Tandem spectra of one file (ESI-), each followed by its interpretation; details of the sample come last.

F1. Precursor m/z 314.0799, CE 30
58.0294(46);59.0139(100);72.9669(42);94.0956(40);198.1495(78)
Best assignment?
Best ion formula, uncertain: C14H17ClNO5-. Another ion of the same compound would help confirm this. RT 0.7 min.

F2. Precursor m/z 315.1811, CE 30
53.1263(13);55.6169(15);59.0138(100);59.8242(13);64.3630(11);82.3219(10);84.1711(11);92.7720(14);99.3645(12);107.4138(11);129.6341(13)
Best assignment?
The ion is C16H27O6-. This scan alone may not settle the call. Much of the strong signal is not assigned to this ion. The spectrum may be mixed. RT 0.7 min.

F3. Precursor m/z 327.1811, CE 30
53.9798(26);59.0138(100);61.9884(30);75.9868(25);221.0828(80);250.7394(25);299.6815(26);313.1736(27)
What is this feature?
Best ion formula, uncertain: C17H27O6-. Much of the strong signal is not assigned to this ion. The spectrum may be mixed. RT 0.7 min.

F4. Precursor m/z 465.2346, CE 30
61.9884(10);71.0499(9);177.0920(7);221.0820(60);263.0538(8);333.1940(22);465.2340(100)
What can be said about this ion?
Losses from the precursor: C5H8O4 to 333.1940. The spectrum may be mixed. RT 0.7 min.

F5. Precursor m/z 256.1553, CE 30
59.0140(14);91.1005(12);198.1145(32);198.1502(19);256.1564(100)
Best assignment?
Best ion formula, uncertain: C13H22NO4-. The spectrum may be mixed. RT 0.8 min.
Fragment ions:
  m/z 59.0140 C2H3O2-
  m/z 198.1145 C10H16NO3- loss of C3H6O
  m/z 198.1502 C11H20NO2- loss of C2H2O2
  m/z 256.1564 C13H22NO4- (precursor)

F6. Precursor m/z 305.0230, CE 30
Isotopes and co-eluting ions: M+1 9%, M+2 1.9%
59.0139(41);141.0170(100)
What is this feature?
Probably not a sample metabolite as such: salt cluster ion, C8H12O8Na3-. RT 0.7 min.

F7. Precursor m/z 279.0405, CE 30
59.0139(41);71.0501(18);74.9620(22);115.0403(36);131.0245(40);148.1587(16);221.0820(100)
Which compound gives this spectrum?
Not annotated. The spectrum may be mixed. RT 0.7 min.

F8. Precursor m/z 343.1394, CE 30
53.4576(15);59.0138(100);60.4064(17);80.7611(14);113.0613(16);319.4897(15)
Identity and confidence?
The ion is C16H23O8-. The spectrum may be mixed. RT 0.7 min.
Fragment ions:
  m/z 59.0138 C2H3O2-
  m/z 113.0613 C6H9O2-

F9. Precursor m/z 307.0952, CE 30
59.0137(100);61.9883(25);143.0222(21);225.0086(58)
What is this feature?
The ion is C13H20ClO6-. Another ion of the same compound would help confirm this. Much of the strong signal is not assigned to this ion. The spectrum may be mixed. RT 0.7 min.

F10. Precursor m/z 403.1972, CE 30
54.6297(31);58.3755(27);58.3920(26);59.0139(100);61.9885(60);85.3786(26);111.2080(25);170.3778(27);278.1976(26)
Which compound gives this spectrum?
Best ion formula, uncertain: C19H31O9-. This scan alone may not settle the call. Much of the strong signal is not assigned to this ion. The spectrum may be mixed. RT 0.7 min.

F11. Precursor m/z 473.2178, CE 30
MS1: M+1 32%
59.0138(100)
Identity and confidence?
Best ion formula, uncertain: C26H33O8-. This scan alone may not settle the call. RT 0.7 min.
Fragment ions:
  m/z 59.0138 C2H3O2-

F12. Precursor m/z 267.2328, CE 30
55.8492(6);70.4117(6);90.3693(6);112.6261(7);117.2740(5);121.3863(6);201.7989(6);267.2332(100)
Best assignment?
Best ion formula, uncertain: C17H31O2-. This scan alone may not settle the call. The spectrum may be mixed. RT 0.7 min.

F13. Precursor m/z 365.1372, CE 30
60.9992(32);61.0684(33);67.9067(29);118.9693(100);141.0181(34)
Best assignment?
Best ion formula, uncertain: C16H26ClO7-. Another ion of the same compound would help confirm this. Much of the strong signal is not assigned to this ion. The spectrum may be mixed. RT 0.7 min.

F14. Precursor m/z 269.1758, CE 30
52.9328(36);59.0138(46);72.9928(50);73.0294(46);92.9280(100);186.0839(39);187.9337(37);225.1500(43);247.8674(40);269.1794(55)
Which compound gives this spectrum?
Best ion formula, uncertain: C15H25O4-. This scan alone may not settle the call. The spectrum may be mixed. RT 0.7 min.

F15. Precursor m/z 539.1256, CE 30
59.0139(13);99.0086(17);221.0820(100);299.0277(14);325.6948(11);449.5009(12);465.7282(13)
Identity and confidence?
Not annotated. The spectrum may be mixed. RT 0.8 min.

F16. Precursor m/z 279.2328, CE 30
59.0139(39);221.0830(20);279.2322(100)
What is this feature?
Best ion formula, uncertain: C18H31O2-. This scan alone may not settle the call. The spectrum may be mixed. RT 0.8 min.
Fragment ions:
  m/z 59.0139 C2H3O2-
  m/z 279.2322 C18H31O2- (precursor)

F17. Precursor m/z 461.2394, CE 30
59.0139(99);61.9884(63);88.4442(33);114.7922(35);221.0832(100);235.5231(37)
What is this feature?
Best ion formula, uncertain: C22H37O10-. This scan alone may not settle the call. The spectrum may be mixed. RT 0.7 min.

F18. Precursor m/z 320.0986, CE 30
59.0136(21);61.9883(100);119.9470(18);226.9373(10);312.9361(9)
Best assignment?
Formula candidates: C12H18NO9- (score 0.70, explains 58%). The spectrum may be mixed. RT 0.7 min.

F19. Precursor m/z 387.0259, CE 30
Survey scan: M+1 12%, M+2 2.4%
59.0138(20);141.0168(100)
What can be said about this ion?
Probably not a sample metabolite as such: salt cluster ion, C10H15O10Na4-. RT 0.7 min.

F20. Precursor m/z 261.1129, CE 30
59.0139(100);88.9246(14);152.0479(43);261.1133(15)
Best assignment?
C15H17O4-; most likely C15H18O4 as [M-H]-. No structure assigned. The spectrum may be mixed. RT 0.7 min.
Fragment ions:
  m/z 59.0139 C2H3O2-
  m/z 152.0479 C8H8O3-•
  m/z 261.1133 C15H17O4- (precursor)

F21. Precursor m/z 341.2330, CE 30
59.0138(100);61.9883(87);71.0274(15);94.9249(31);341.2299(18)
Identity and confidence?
The ion is C19H33O5-. This scan alone may not settle the call. Much of the strong signal is not assigned to this ion. The spectrum may be mixed. RT 0.7 min.

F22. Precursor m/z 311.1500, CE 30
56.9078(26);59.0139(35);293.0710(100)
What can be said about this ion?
Best ion formula, uncertain: C16H23O6-. Another ion of the same compound would help confirm this. The spectrum may be mixed. RT 0.7 min.

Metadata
Species: Caenorhabditis elegans
MS platform: Thermo Orbitrap ID-X Tribrid
Genotype: osm-8(dr170) mutant
Method: negative mode lipidomics, C18
Medium: NGM plates with OP50, 51 mM NaCl
Time: day 1 adult
Material: whole worms (day 1 adults)
This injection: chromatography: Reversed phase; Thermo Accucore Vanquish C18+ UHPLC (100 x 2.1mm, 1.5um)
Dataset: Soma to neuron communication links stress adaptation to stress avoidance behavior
